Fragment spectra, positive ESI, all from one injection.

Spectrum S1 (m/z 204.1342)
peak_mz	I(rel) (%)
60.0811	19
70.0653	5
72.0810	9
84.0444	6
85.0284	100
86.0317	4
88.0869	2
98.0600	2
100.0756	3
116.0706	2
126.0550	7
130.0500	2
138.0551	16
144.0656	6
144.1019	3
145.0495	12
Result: Ion formula probably C8H18N3O3+. Confidence 0.58. Retention 0.2 min.
Assigned peaks: 60.0811 C3H10N+; 70.0653 C4H8N+; 72.0810 C4H10N+; 84.0444 C4H6NO+; 85.0284 C4H5O2+; 126.0550 C6H8NO2+ loss of C2H10N2O; 144.0656 C6H10NO3+ loss of C2H8N2

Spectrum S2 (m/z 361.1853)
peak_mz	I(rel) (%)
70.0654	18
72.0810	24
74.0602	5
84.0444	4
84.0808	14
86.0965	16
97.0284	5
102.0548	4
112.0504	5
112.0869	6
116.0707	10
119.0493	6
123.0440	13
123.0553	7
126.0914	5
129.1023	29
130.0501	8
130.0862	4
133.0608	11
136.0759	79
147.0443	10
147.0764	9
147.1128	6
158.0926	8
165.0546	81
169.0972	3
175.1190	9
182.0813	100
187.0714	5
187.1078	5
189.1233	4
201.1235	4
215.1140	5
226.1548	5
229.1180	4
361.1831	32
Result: Fragments with one fitting formula: 158.0926 C6H12N3O2+, 147.1128 C6H15N2O2+, 147.0764 C5H11N2O3+, 136.0759 C8H10NO+, 130.0501 C5H8NO3+, 129.1023 C6H13N2O+, 126.0914 C7H12NO+, 123.0553 C6H7N2O+, 123.0440 C7H7O2+, 116.0707 C5H10NO2+, 112.0869 C5H10N3+, 97.0284 C5H5O2+, 86.0965 C5H12N+, 84.0808 C5H10N+, 74.0602 C3H8NO+, 72.0810 C4H10N+, 70.0654 C4H8N+. Commonly read as 136.0759 (tyrosine immonium), 86.0965 (leucine or isoleucine immonium), 70.0654 (proline immonium), though other structures fit. No formula scored well. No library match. Retention 0.3 min.

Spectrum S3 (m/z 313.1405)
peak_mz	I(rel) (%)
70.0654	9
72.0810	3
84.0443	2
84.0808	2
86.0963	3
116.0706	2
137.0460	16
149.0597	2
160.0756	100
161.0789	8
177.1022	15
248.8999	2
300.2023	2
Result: Fragments with one fitting formula: 137.0460 C5H5N4O+, 70.0654 C4H8N+. Ranked ion formulas (unconfirmed): C15H17N6O2+ (73% of fragment height). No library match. Retention 0.5 min.

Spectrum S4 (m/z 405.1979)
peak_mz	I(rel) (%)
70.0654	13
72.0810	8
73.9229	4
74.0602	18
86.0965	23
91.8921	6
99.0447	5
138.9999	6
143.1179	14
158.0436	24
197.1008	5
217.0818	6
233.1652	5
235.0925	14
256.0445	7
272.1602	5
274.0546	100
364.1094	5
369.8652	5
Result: Ion formula probably C16H29N4O8+. Confidence 0.77. Retention 0.7 min.
Assigned peaks: 70.0654 C4H8N+; 72.0810 C4H10N+; 74.0602 C3H8NO+; 86.0965 C5H12N+; 99.0447 C5H7O2+; 143.1179 C7H15N2O+; 158.0436 C4H6N4O3+•; 217.0818 C8H13N2O5+; 233.1652 C14H21N2O+; 235.0925 C8H15N2O6+; 272.1602 C12H22N3O4+; 274.0546 C8H10N4O7+•

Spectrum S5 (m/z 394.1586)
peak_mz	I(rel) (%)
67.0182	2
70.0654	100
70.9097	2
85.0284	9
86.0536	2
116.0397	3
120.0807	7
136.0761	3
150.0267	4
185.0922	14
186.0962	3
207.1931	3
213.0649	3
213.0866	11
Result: Fragments with one fitting formula: 120.0807 C8H10N+, 85.0284 C4H5O2+, 70.0654 C4H8N+. Commonly read as 70.0654 (proline immonium), though other structures fit. No formula scored well. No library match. Retention 0.8 min.

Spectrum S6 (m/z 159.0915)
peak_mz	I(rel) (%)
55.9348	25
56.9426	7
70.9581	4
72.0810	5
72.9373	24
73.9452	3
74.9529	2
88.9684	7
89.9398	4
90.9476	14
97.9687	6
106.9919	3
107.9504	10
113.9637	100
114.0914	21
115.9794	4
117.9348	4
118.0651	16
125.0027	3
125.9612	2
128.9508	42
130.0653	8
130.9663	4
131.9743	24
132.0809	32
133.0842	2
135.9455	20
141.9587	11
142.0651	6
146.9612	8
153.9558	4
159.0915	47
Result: Ion formula probably C10H11N2+. Some main peaks are unassigned, so the spectrum may be mixed. Retention 1.1 min.

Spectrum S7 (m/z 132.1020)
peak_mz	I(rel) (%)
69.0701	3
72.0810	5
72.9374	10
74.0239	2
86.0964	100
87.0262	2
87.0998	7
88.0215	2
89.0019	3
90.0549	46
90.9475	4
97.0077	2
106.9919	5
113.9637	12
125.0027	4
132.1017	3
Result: Ion C6H14NO2+, likely [M+H]+ of C6H13NO2; structure open. Class: Carboxylic acids and derivatives. A better scan would help confirm this. Confidence 0.93. Retention 1.1 min.
Structure candidates for C6H13NO2 [M+H]+, most likely first: Leucine, CC(C)CC(N)C(=O)O 26%; Isoleucine, CCC(C)C(N)C(=O)O 11%; Norleucine, CCCCC(N)C(=O)O 5%; not listed 58%
Assigned peaks: 72.0810 C4H10N+ loss of C2H4O2; 86.0964 C5H12N+ loss of CH2O2; 90.0549 C3H8NO2+ loss of C3H6; 132.1017 precursor

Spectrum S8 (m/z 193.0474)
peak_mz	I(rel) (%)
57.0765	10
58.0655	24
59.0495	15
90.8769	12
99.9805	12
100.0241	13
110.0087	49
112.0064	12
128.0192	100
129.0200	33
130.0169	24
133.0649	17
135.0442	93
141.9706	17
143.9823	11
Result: The ion is C8H10NaO4+. Another ion of the same compound would help confirm this. Some main peaks are unassigned, so the spectrum may be mixed. Retention 2.4 min.

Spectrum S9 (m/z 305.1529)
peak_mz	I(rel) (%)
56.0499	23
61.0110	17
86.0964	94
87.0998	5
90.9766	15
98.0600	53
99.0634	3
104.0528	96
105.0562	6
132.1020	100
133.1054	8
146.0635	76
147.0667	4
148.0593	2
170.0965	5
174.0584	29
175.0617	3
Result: Tentatively N-acetyl-methionyl-leucine, CSCCC(NC(C)=O)C(=O)NC(CC(C)C)C(=O)O or a related isomer (C13H24N2O4S, [M+H]+). Class: Carboxylic acids and derivatives. Confidence 0.51. Retention 2.9 min.
Structure candidates for C13H24N2O4S [M+H]+, most likely first: N-acetyl-methionyl-leucine, CSCCC(NC(C)=O)C(=O)NC(CC(C)C)C(=O)O 42%; N-acetyl-methionyl-isoleucine, CCC(C)C(NC(=O)C(CCSC)NC(C)=O)C(=O)O 10%; not listed 48%
Assigned peaks: 56.0499 C3H6N+; 61.0110 C2H5S+; 86.0964 C5H12N+; 98.0600 C5H8NO+; 104.0528 C4H10NS+; 132.1020 C6H14NO2+; 146.0635 C6H12NOS+; 170.0965 C12H12N+; 174.0584 C7H12NO2S+

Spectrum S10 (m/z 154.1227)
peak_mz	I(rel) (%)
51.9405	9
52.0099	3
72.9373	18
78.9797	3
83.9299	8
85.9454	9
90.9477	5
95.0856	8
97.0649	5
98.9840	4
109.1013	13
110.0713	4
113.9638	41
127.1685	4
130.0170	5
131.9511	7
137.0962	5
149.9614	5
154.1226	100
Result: Reads as inorganic or metal-containing ion. Confidence 0.80. Retention 3.1 min.

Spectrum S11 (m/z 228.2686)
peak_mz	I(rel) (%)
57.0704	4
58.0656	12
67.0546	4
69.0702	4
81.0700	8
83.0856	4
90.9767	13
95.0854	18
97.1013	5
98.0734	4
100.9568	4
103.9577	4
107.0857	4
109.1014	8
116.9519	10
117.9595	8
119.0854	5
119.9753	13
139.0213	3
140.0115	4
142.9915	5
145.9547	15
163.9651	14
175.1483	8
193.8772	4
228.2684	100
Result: Ion formula probably C15H34N+. The call may need more than this one scan. Retention 4.5 min.

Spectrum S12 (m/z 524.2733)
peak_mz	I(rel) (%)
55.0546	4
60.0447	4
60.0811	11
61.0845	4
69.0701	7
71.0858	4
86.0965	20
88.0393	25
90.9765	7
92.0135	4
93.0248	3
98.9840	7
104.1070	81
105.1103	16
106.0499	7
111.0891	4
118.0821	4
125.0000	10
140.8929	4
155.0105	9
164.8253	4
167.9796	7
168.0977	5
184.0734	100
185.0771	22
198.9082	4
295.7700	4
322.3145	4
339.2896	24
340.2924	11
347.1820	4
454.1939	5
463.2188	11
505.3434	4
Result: Fragments with one fitting formula: 106.0499 C3H8NO3+, 104.1070 C5H14NO+, 88.0393 C3H6NO2+, 86.0965 C5H12N+, 69.0701 C5H9+, 60.0811 C3H10N+. Commonly read as 104.1070 (choline), though other structures fit. Ranked ion formulas (unconfirmed): C27H39N3NaO6+ (84% of fragment height). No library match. Retention 5.4 min.

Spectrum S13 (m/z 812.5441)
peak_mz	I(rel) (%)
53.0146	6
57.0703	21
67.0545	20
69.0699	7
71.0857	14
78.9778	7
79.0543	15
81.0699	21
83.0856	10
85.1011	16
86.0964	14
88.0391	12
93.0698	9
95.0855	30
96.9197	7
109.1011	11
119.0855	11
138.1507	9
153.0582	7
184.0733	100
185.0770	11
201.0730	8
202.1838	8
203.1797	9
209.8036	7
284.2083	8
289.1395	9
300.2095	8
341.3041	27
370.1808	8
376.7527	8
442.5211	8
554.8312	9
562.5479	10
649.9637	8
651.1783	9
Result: Likely the lipid PS 38:4 (C44H78NO10P, [M+H]+). Confidence 0.76. Retention 5.5 min.
Assigned peaks: 57.0703 C4H9+; 67.0545 C5H7+; 69.0699 C5H9+; 71.0857 C5H11+; 79.0543 C6H7+; 81.0699 C6H9+; 83.0856 C6H11+; 85.1011 C6H13+; 86.0964 C5H12N+; 88.0391 C3H6NO2+; 93.0698 C7H9+; 95.0855 C7H11+; 109.1011 C8H13+; 119.0855 C9H11+; 184.0733 C5H15NO4P+; 203.1797 C15H23+; 341.3041 C21H41O3+; 370.1808 C25H24NO2+

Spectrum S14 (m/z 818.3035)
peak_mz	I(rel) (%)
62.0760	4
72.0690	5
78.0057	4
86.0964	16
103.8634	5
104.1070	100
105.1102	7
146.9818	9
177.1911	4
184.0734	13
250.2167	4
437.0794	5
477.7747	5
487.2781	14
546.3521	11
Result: Fragments with one fitting formula: 104.1070 C5H14NO+, 86.0964 C5H12N+. Commonly read as 104.1070 (choline), though other structures fit. No formula scored well. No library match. Retention 5.8 min.

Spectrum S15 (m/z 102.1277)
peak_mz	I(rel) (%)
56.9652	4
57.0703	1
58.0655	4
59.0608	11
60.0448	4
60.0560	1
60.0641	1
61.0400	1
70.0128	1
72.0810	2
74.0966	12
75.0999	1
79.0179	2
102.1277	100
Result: Likely Triethylamine, CCN(CC)CC (C6H15N, [M+H]+). Retention 6.0 min.

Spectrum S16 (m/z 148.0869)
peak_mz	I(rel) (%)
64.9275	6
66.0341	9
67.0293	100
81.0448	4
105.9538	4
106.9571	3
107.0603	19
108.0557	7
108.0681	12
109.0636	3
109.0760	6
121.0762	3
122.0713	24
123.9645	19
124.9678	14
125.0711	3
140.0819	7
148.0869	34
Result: Ion formula probably C8H10N3+. Confidence 0.88. Retention 7.2 min.
Assigned peaks: 66.0341 C4H4N+ loss of C4H6N2; 67.0293 C3H3N2+ loss of C5H7N; 81.0448 C4H5N2+ loss of C4H5N; 107.0603 C6H7N2+ loss of C2H3N; 108.0557 C5H6N3+ loss of C3H4; 108.0681 C6H8N2+•; 109.0760 C6H9N2+ loss of C2HN; 122.0713 C6H8N3+ loss of C2H2; 148.0869 precursor

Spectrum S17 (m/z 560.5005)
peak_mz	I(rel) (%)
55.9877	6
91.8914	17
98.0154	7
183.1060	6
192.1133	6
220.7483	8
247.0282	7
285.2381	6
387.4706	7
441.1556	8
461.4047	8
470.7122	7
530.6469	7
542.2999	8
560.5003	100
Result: The ion is C34H67NNaO3+. Another ion of the same compound would help confirm this. Retention 8.1 min.

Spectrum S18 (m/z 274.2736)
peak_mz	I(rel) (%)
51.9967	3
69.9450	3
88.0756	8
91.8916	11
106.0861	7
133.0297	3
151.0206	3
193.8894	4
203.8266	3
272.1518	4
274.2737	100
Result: Ion formula probably C16H36NO2+. Retention 8.3 min.

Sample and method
Organism or sample type: Mus sp.
MS platform: Q Exactive
Preparation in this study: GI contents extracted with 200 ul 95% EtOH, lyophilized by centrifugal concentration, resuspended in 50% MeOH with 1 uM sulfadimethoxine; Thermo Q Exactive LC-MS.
Material: small intestine lumen contents
Project: Mice GI lumen contents
